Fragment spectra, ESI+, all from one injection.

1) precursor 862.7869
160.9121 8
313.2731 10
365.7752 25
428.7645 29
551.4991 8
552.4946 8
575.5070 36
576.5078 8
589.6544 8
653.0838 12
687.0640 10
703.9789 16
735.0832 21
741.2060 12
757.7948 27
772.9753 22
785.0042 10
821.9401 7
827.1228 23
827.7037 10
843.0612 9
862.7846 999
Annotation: Best ion formula, uncertain: C54H104NO6+.

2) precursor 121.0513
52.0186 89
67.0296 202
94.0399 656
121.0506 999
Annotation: Main product ions: 94.0399 C4H4N3+, 67.0296 C3H3N2+, 52.0186 C3H2N+. [M+H]+ of C5H4N4, probably Purine, c1ncc2nc[nH]c2n1. Estimated probability 0.86.
Ranked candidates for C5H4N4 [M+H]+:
  Purine, c1ncc2nc[nH]c2n1 (86%)
  other (14%)

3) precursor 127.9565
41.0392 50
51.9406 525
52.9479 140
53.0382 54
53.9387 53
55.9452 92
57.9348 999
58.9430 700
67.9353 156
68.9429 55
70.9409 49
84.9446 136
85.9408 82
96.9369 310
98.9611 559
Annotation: Likely inorganic or metal-containing ion. Estimated probability 0.80.

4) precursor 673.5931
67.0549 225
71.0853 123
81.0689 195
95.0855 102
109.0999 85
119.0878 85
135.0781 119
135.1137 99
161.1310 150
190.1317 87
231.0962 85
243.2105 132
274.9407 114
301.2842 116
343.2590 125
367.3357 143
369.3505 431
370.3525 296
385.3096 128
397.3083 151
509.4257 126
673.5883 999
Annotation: Fragments: 397.3083 C27H41O2+, 369.3505 C27H45+, 81.0689 C6H9+, 67.0549 C5H7+. A weak lead: CE 20:4, C47H76O2, [M+H]+.

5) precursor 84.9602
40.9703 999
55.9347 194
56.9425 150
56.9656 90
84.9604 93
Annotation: Likely inorganic or metal-containing ion. Estimated probability 0.80.

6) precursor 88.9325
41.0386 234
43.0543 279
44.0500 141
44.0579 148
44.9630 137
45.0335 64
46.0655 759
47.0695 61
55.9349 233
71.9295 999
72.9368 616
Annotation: Probably not a sample metabolite as such: iron adduct ion, FeHO2+. Estimated probability 0.97.

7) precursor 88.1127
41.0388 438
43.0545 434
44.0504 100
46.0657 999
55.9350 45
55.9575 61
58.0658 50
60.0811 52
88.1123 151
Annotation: Likely formula C5H13N ([M+H]+, ion C5H14N+). Class: Organonitrogen compounds. Estimated probability 0.89.
Ranked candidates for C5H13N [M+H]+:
  N-ethylpropan-1-amine, CCCNCC (16%)
  N,N-dimethylpropan-1-amine, CCCN(C)C (8%)
  N-ethylpropan-2-amine, CCNC(C)C (4%)
  methanidyl-methyl-propan-2-ylazanium, [CH2-][NH+](C)C(C)C (3%)
  other (69%)

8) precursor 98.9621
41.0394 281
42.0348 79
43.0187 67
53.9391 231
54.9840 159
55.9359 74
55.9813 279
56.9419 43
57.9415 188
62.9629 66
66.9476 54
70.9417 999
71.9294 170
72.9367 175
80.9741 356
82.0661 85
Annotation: Likely inorganic or metal-containing ion. Estimated probability 0.80.

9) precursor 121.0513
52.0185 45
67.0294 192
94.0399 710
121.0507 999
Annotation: Assigned ions: 94.0399 C4H4N3+, 67.0294 C3H3N2+. [M+H]+ of C5H4N4, probably Purine, c1ncc2nc[nH]c2n1. Estimated probability 0.86.
Ranked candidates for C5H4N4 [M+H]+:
  Purine, c1ncc2nc[nH]c2n1 (86%)
  other (14%)

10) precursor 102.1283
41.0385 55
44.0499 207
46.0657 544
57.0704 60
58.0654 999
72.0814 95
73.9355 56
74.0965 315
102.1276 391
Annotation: Main product ions: 74.0965 C4H12N+, 58.0654 C3H8N+, 46.0657 C2H8N+, 44.0499 C2H6N+. [M+H]+ of C6H15N, probably Triethylamine, CCN(CC)CC. Class: Organonitrogen compounds. Estimated probability 0.80.
Ranked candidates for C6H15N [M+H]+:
  Triethylamine, CCN(CC)CC (80%)
  other (20%)

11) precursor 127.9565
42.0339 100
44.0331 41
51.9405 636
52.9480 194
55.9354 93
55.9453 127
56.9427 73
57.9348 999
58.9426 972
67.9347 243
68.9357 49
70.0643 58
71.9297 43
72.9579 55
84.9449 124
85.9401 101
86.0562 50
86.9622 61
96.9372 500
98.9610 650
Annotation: Likely inorganic or metal-containing ion. Estimated probability 0.80.

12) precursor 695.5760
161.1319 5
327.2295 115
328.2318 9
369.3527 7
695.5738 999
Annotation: Likely the lipid CE 20:4 (C47H76O2, [M+Na]+). Estimated probability 0.79.

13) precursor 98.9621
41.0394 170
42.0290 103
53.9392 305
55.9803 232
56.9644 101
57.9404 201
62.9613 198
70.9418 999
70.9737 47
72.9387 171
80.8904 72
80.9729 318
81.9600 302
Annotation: Likely inorganic or metal-containing ion. Estimated probability 0.80.

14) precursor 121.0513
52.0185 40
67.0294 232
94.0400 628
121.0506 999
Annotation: Fragment formulas: 94.0400 C4H4N3+, 67.0294 C3H3N2+, 52.0185 C3H2N+. [M+H]+ of C5H4N4, probably Purine, c1ncc2nc[nH]c2n1. Estimated probability 0.86.
Ranked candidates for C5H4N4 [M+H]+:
  Purine, c1ncc2nc[nH]c2n1 (86%)
  other (14%)

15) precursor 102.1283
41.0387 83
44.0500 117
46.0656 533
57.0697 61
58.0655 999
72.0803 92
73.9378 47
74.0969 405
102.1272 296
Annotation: Peaks explained: 58.0655 C3H8N+, 46.0656 C2H8N+. [M+H]+ of C6H15N, probably Triethylamine, CCN(CC)CC. Class: Organonitrogen compounds. Estimated probability 0.80.
Ranked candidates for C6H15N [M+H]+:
  Triethylamine, CCN(CC)CC (80%)
  other (20%)

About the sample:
Organism: Homo sapiens
MS platform: 6545 Q-TOF LC/MS
This injection: dose: 30 uL injection
Title: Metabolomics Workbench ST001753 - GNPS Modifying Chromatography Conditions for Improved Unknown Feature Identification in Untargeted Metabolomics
Keywords: GNPS
